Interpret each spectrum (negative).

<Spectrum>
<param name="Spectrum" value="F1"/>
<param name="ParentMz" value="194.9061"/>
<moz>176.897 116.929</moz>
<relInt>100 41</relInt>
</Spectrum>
Reads as inorganic or metal-containing ion. RT = 8 s

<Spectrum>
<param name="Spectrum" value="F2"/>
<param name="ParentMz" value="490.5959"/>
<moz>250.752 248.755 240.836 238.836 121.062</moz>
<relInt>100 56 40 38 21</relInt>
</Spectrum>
Reads as inorganic or metal-containing ion. RT = 337 s

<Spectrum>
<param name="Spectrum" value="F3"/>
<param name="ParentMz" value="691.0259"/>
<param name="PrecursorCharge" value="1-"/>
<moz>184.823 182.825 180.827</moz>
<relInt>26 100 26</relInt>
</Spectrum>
Reads as inorganic or metal-containing ion. RT = 29 s

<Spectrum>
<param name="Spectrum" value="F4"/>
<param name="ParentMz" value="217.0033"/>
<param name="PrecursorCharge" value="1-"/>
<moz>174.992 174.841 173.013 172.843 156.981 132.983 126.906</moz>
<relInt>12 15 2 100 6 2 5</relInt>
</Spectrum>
Reads as inorganic or metal-containing ion. This scan alone may not settle the call. RT = 34 s

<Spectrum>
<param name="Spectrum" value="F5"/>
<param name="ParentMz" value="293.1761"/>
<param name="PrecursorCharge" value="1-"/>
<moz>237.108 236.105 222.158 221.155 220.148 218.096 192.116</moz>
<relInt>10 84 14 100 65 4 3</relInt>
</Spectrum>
Tentatively CC(C)(C)C1=CC(O)(CCC(=O)O)C=C(C(C)(C)C)C1=O or a related isomer (C17H26O4, [M-H]-). RT = 328 s.
Peak formulas, by exact mass: m/z 220.148 C14H20O2-•; m/z 221.155 C14H21O2- loss of C3H4O2; m/z 236.105 C13H16O4-•
Structure candidates for C17H26O4 [M-H]-, most likely first: CC(C)(C)C1=CC(O)(CCC(=O)O)C=C(C(C)(C)C)C1=O 44%; 2-(3,5-ditert-butyl-4-hydroxyphenoxy)propanoic acid, CC(Oc1cc(C(C)(C)C)c(O)c(C(C)(C)C)c1)C(=O)O 10%; other 46%

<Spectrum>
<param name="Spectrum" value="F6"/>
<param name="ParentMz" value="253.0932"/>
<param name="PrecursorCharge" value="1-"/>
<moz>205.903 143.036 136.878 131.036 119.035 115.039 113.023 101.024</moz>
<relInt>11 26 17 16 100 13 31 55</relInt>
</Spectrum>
Tentative composition C9H17O8-. This scan alone may not settle the call. RT = 27 s.
Peak formulas, by exact mass: m/z 101.024 C4H5O3- loss of C5H12O5; m/z 119.035 C4H7O4- loss of C5H10O4; m/z 131.036 C5H7O4- loss of C4H10O4; m/z 143.036 C6H7O4- loss of C3H10O4
Structure candidates, most likely first: 6-(2,3-dihydroxypropoxymethyl)oxane-2,3,4,5-tetrol, OCC(O)COCC1OC(O)C(O)C(O)C1O as [M-H]- 12%; Quebrachitol, COC1C(O)C(O)C(O)C(O)C1O as [M+CH3COO]- 10%; Methyl beta-galactoside, COC1OC(CO)C(O)C(O)C1O as [M+CH3COO]- 4%; 3-(2,3-dihydroxypropoxy)-6-(hydroxymethyl)oxane-2,4,5-triol, OCC(O)COC1C(O)OC(CO)C(O)C1O as [M-H]- 3%; other 71%

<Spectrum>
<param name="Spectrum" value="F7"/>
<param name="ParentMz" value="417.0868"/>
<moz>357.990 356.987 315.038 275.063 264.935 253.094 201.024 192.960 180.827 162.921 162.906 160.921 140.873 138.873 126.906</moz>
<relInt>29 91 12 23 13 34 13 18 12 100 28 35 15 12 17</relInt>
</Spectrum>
Reads as inorganic or metal-containing ion. RT = 33 s

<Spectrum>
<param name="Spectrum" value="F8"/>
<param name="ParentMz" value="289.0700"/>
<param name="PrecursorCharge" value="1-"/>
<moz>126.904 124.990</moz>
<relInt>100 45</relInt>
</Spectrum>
Composition C9H18ClO8-; not identified further. Another ion of the same compound would help confirm this. Much of the strong signal is not assigned to this ion. RT = 31 s

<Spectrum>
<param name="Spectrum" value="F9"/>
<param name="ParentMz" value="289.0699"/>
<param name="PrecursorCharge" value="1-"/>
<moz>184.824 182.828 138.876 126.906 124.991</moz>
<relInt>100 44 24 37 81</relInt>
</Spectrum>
Composition C9H18ClO8-; not identified further. Another ion of the same compound would help confirm this. Much of the strong signal is not assigned to this ion. RT = 27 s

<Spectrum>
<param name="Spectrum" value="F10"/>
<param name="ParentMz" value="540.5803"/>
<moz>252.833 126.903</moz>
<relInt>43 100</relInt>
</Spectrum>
Reads as inorganic or metal-containing ion. This scan alone may not settle the call. RT = 335 s

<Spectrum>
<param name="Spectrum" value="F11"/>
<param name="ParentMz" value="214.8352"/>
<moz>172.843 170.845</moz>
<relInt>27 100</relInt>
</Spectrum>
[M-H]- of C2H2Br2O2, probably Dibromoacetic acid, O=C(O)C(Br)Br. Class: Carboxylic acids and derivatives. RT = 31 s.
Peak formulas, by exact mass: m/z 170.845 CHBr2- loss of CO2
Structure candidates for C2H2Br2O2 [M-H]-, most likely first: Dibromoacetic acid, O=C(O)C(Br)Br 81%; other 19%

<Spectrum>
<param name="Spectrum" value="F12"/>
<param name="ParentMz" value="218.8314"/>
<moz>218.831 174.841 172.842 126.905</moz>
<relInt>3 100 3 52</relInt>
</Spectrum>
Reads as inorganic or metal-containing ion. RT = 31 s

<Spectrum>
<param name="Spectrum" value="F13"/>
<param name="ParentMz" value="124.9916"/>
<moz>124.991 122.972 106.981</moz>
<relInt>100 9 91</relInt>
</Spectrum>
Ion C2H5O4S-, likely [M-H]- of C2H6O4S; structure open. RT = 28 s.
Peak formulas, by exact mass: m/z 106.981 C2H3O3S- loss of H2O; m/z 124.991 precursor
Structure candidates for C2H6O4S [M-H]-, most likely first: Isethionic acid, O=S(=O)(O)CCO 50%; 1-hydroxyethane-1-sulfonic acid, CC(O)S(=O)(=O)O 5%; other 45%

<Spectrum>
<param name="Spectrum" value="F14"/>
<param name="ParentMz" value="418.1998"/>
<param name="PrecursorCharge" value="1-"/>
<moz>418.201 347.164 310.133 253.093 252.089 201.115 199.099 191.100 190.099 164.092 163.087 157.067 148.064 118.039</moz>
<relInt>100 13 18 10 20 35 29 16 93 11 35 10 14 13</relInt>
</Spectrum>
Ion C22H24N7O2-, likely [M-H]- of C22H25N7O2; structure open. RT = 325 s.
Peak formulas, by exact mass: m/z 148.064 C8H8N2O-•; m/z 157.067 C11H9O-; m/z 163.087 C7H9N5-•; m/z 190.099 C10H12N3O-; m/z 199.099 C11H11N4-; m/z 201.115 C11H13N4-; m/z 252.089 C13H10N5O- loss of C9H14N2O; m/z 418.201 precursor

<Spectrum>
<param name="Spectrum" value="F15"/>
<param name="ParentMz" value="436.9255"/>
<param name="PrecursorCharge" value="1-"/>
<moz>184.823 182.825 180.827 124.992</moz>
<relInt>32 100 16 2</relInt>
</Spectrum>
Reads as inorganic or metal-containing ion. RT = 27 s

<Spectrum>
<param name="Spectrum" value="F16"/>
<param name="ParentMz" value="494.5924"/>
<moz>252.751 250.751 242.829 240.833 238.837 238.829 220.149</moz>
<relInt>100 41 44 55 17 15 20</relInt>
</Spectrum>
Reads as inorganic or metal-containing ion. RT = 337 s

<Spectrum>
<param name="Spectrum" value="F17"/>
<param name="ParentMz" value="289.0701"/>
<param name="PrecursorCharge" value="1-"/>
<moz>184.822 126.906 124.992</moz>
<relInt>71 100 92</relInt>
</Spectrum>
Composition C9H18ClO8-; not identified further. Another ion of the same compound would help confirm this. Much of the strong signal is not assigned to this ion. RT = 29 s

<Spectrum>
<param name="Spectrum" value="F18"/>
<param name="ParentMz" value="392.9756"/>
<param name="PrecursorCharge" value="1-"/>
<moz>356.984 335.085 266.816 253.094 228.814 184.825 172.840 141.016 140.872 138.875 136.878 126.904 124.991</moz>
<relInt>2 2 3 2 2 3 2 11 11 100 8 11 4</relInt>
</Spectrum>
Reads as inorganic or metal-containing ion. RT = 29 s

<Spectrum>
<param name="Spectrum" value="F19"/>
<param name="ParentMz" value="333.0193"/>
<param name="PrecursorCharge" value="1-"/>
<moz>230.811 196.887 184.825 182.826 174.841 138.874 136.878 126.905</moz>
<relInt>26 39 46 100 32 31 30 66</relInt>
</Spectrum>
Reads as inorganic or metal-containing ion. RT = 29 s

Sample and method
Source: Asparagopsis taxiformis
Instrument: Bruker timsTOF
Preparation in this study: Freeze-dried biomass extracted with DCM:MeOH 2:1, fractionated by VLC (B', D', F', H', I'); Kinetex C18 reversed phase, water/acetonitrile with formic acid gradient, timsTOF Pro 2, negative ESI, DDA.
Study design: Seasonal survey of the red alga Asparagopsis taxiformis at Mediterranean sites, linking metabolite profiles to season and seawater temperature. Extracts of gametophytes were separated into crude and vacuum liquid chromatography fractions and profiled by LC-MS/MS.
Material: gametophyte thalli
Time: Summer
Sampling year: 2023
This injection: month: 6
Study: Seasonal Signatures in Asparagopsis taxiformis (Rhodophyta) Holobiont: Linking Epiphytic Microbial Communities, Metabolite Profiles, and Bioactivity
